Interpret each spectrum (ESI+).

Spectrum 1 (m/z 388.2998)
43.053 = 33
55.054 = 37 C4H7+
67.055 = 19 C5H7+
81.069 = 18 C6H9+
107.085 = 18 C8H11+
109.101 = 55 C8H13+
117.070 = 18 C9H9+
119.085 = 29 C9H11+
130.065 = 100 C9H8N+
149.134 = 22
157.085 = 12
159.116 = 20 C12H15+
168.081 = 52 C12H10N+
170.096 = 43 C12H12N+
175.147 = 19 C13H19+
180.079 = 57 C13H10N+
182.096 = 28 C13H12N+
196.111 = 77 C14H14N+
198.128 = 30
205.085 = 14
217.087 = 17
248.142 = 29
-> Likely formula C28H37N ([M+H]+, ion C28H38N+). A better scan would help confirm this. (p = 0.70). It comes off at 14.4 min.

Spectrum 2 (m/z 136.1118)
67.054 = 8 C5H7+
80.049 = 2
95.084 = 3
107.072 = 3
120.080 = 19 C8H10N+
121.087 = 90 C8H11N+•
136.112 = 100 precursor
-> Composition C9H14N+; not identified further. A better scan would help confirm this. (p = 0.98). It comes off at 14.4 min.

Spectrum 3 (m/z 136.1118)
42.033 = 27
67.054 = 20 C5H7+
77.039 = 97 C6H5+
77.073 = 3
79.053 = 74 C6H7+
79.087 = 3
91.039 = 13
91.054 = 34 C7H7+
92.049 = 16 C6H6N+
92.967 = 4
94.063 = 21
103.054 = 33
104.047 = 5
106.066 = 100 C7H8N+
118.063 = 14
120.081 = 86 C8H10N+
121.087 = 66
-> Composition C9H14N+; not identified further. A better scan would help confirm this. (p = 0.98). It comes off at 14.4 min.

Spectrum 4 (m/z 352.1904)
55.054 = 12 C4H7+
115.054 = 31 C9H7+
133.101 = 30 C10H13+
135.082 = 9
145.064 = 12 C10H9O+
146.063 = 8
159.045 = 12 C10H7O2+
171.067 = 67 C11H9NO+•
184.076 = 10 C12H10NO+
197.098 = 8
198.054 = 18 C12H8NO2+
199.062 = 57 C12H9NO2+•
200.069 = 30
210.093 = 9
211.061 = 19
212.069 = 71 C13H10NO2+
214.085 = 24
216.065 = 100 C12H10NO3+
238.084 = 24
252.100 = 10 C16H14NO2+
264.097 = 17
278.119 = 22
-> Tentative composition C22H26NO3+. (p = 0.81). It comes off at 14.4 min.

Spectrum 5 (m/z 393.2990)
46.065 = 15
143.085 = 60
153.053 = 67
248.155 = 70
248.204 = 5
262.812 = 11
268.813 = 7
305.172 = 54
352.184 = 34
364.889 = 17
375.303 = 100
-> Composition C24H41O4+; not identified further. A better scan would help confirm this. Some main peaks are unassigned, so the spectrum may be mixed. It comes off at 14.4 min.

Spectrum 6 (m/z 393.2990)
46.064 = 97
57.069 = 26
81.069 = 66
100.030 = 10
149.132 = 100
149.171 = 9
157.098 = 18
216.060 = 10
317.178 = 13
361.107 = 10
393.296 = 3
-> Tentative composition C24H41O4+. It comes off at 14.4 min.

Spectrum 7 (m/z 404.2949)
69.069 = 11 C5H9+
93.070 = 13 C7H9+
95.085 = 16 C7H11+
105.069 = 11 C8H9+
109.101 = 11 C8H13+
130.065 = 41 C9H8N+
144.043 = 44 C9H6NO+
144.079 = 12
158.096 = 17 C11H12N+
170.096 = 10 C12H12N+
184.112 = 10 C13H14N+
194.096 = 27 C14H12N+
196.111 = 22 C14H14N+
208.112 = 16 C15H14N+
220.112 = 10 C16H14N+
222.128 = 18 C16H16N+
234.125 = 11
262.159 = 14 C19H20N+
264.174 = 100 C19H22N+
276.172 = 13
316.208 = 20
386.284 = 19 C28H36N+
-> Likely formula C28H37NO ([M+H]+, ion C28H38NO+). (p = 0.86). It comes off at 14.4 min.
Possible structures for C28H37NO [M+H]+ (probability): C=C(C)C1=C(c2c[nH]c3ccccc23)C2C(C)CCC3(C)C(C)CCC(O)C23CC1: 0.13; CC1CCC2(C)C(C)CCC(O)C23CCC2=C(c4c[nH]c5cccc(c45)C2(C)C)C13: 0.03; something else: 0.84

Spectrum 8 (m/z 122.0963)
40.030 = 14
41.038 = 32 C3H5+
42.033 = 18 C2H4N+
51.023 = 22 C4H3+
52.030 = 7
53.038 = 99 C4H5+
55.041 = 11
55.054 = 25 C4H7+
65.037 = 16
66.046 = 64
67.040 = 11
67.053 = 6
77.037 = 100
78.037 = 16
79.054 = 86 C6H7+
80.048 = 18 C5H6N+
80.058 = 11
104.050 = 15
106.065 = 67 C7H8N+
107.072 = 50 C7H9N+•
120.081 = 30
122.096 = 9 precursor
-> Composition C8H12N+; not identified further. Class: Pyridines and derivatives. (p = 1.00). It comes off at 14.5 min.

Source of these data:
Species: Aspergillus section Flavi
MS platform: Agilent Quadrupole Time-of-Flight LC/MS
Preparation in this study: Three-point inoculation on CYA, 7 days at 25 C in the dark; plugs extracted with isopropanol:ethyl acetate (1:3) with 1% formic acid, sonicated, dried, redissolved in methanol; Agilent QTOF LC-MS/MS, positive ESI.
Extract: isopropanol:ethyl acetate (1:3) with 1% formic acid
Medium: Czapek yeast agar (CYA)
Time: 7 days
Material: agar culture plugs
Title: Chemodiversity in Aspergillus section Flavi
